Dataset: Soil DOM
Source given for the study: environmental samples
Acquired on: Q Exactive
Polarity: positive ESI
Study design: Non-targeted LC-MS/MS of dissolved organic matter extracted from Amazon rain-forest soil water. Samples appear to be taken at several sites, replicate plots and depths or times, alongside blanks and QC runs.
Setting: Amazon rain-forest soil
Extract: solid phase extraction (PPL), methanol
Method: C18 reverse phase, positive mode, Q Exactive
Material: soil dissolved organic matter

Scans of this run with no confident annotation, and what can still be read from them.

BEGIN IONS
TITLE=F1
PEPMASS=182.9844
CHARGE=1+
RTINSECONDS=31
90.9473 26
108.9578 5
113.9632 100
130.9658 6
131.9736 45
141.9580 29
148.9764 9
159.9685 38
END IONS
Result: Likely iron adduct ion: FeC5H7N2O2+.

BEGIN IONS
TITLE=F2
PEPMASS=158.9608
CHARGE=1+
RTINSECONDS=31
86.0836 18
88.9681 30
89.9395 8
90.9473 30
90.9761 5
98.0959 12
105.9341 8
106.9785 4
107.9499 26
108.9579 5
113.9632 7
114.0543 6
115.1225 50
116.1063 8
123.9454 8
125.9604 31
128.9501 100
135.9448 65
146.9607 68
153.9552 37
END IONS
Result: Likely inorganic or metal-containing ion.

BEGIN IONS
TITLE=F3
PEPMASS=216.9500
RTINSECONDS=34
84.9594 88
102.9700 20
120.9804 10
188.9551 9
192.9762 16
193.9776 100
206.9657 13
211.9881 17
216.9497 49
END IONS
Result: Likely inorganic or metal-containing ion.

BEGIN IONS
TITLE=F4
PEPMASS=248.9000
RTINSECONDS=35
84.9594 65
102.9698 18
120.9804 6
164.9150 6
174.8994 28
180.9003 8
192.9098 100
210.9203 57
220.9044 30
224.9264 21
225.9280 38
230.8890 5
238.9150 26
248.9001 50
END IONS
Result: Likely inorganic or metal-containing ion.

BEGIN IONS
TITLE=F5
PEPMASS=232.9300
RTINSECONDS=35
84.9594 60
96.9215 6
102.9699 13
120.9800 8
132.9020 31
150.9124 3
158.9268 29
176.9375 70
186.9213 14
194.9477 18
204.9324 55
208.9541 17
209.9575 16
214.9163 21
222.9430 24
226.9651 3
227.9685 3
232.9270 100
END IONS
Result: Likely inorganic or metal-containing ion.

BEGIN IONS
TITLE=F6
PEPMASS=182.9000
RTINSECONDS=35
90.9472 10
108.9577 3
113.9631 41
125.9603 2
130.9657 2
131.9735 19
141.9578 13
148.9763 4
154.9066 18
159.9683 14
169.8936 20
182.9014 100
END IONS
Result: Likely inorganic or metal-containing ion.

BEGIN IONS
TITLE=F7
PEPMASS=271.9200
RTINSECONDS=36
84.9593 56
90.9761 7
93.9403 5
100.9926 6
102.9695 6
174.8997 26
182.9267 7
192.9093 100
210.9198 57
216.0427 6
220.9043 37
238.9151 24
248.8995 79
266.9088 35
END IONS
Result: Likely inorganic or metal-containing ion.

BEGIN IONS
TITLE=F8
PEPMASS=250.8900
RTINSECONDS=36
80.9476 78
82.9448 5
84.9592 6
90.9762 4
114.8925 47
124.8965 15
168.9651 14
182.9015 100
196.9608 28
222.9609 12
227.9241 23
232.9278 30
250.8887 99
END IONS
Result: Likely inorganic or metal-containing ion.

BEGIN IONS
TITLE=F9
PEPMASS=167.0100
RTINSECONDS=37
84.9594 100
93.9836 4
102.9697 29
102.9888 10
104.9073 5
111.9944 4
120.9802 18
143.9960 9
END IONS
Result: Likely calcium adduct ion: CaC3H8N2O2Na+.

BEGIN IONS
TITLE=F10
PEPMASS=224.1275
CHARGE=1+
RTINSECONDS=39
79.0541 8 C6H7+ loss of C6H11NO3
91.0538 6 C7H7+ loss of C5H11NO3
93.0694 25 C7H9+ loss of C5H9NO3
105.0693 7 C8H9+ loss of C4H9NO3
113.9631 4
121.0641 18 C8H9O+ loss of C4H9NO2
141.9579 4
154.9068 2
159.9683 5
165.0538 35 C9H9O3+ loss of C3H9N
165.0901 14 C10H13O2+ loss of C2H5NO
169.8934 2
182.9015 48
200.9114 2
206.0789 2
224.1270 100 C12H18NO3+ precursor
END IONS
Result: Ion formula C12H18NO3+; adduct and structure open. This scan alone may not settle the call.

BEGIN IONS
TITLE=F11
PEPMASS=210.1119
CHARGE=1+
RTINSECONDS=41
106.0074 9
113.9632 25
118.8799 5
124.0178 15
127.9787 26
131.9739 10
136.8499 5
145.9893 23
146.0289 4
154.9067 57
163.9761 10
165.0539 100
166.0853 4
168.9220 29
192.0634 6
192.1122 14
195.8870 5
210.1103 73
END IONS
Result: Ion formula C11H16NO3+; adduct and structure open. This scan alone may not settle the call.

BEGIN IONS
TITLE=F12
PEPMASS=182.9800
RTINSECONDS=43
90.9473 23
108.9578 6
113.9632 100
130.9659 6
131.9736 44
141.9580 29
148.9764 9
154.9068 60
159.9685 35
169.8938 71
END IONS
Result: Likely inorganic or metal-containing ion.

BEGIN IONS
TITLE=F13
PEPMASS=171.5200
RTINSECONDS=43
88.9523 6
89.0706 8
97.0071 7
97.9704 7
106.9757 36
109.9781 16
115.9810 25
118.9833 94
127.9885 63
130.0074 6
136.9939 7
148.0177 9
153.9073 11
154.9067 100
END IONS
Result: Likely inorganic or metal-containing ion.

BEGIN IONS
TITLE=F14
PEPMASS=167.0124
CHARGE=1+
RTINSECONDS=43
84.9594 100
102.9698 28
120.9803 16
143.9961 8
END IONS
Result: Likely inorganic or metal-containing ion.

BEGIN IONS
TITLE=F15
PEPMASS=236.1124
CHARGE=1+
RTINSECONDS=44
126.0543 6
138.0543 8
159.0646 100 C7H11O4+ loss of C2H7NO2
218.8199 6
END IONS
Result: Likely triacetin, CC(=O)OCC(COC(C)=O)OC(C)=O (C9H14O6, [M+NH4]+).
Ranked candidates for C9H14O6 [M+NH4]+: triacetin, CC(=O)OCC(COC(C)=O)OC(C)=O: 78%; 1,1-diacetyloxypropan-2-yl acetate, CC(=O)OC(C)C(OC(C)=O)OC(C)=O: 4%; not listed: 18%
